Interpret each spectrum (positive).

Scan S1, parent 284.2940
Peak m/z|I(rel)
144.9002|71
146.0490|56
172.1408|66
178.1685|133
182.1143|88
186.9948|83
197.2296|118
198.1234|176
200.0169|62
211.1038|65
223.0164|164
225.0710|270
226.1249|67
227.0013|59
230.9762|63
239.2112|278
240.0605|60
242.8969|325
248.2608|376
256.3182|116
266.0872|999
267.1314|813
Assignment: Ion formula probably C18H38NO+. Some main peaks are unassigned, so the spectrum may be mixed. It comes off at 0.8 min.

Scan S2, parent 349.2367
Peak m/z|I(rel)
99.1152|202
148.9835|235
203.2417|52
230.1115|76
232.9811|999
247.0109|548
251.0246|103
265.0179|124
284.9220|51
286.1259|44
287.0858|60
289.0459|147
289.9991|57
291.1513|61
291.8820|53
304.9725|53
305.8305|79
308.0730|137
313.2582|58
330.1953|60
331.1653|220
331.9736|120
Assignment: Ion formula probably C21H33O4+. Some main peaks are unassigned, so the spectrum may be mixed. It comes off at 1.9 min.

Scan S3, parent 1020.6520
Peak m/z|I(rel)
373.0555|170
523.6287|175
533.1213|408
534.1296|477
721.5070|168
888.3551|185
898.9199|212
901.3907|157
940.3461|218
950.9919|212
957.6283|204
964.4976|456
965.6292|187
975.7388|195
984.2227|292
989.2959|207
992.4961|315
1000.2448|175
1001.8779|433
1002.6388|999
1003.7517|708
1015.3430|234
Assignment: Neutral losses: H2O to 1002.6388. It comes off at 2.9 min.

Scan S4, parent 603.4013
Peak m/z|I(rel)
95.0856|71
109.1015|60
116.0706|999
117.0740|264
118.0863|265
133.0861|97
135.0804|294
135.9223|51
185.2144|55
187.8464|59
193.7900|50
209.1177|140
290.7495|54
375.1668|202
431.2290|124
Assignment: Small ions: 133.0861 C6H13O3+, 118.0863 C5H12NO2+, 116.0706 C5H10NO2+, 109.1015 C8H13+, 95.0856 C7H11+. Tentative formulas, best first: C34H55N2O7+ 0.24. It comes off at 3.1 min.

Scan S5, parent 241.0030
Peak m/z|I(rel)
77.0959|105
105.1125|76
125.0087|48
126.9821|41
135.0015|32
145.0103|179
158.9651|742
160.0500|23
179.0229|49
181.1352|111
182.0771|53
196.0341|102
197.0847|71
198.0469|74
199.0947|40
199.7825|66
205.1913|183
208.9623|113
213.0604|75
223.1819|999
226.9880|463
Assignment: Likely inorganic or metal-containing ion. This scan alone may not settle the call. It comes off at 3.3 min.

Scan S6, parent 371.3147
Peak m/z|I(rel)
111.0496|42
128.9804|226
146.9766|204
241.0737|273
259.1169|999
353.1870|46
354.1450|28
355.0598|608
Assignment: Ion formula probably C22H43O4+. This scan alone may not settle the call. Some main peaks are unassigned, so the spectrum may be mixed. It comes off at 3.4 min.

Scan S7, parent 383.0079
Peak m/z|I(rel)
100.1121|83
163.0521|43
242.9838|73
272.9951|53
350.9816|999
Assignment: Neutral losses: CH4O to 350.9816. Small ions: 100.1121 C6H14N+. It comes off at 3.8 min.

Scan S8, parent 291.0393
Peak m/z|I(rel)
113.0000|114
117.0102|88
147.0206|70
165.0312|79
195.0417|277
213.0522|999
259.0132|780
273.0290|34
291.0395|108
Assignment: Likely metal adduct ion. It comes off at 3.9 min.

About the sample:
Species: Homo sapiens
Mass spectrometer: LTQ Orbitrap Velos
Preparation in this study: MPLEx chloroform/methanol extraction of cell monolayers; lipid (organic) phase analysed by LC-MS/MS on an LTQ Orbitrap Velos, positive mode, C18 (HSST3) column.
Sample: treatment: pandemic H1N1 influenza virus (Cal04); material: cultured lung cells, lipid extract; method: lipidomics LC-MS/MS, positive mode, C18 column, LTQ Orbitrap Velos; strain: Calu-3; time: 12 h; extract: MPLEx chloroform/methanol, organic phase (lipids)
Title: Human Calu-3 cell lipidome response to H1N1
Keywords: omics, lipidomics, H7N9
Accession: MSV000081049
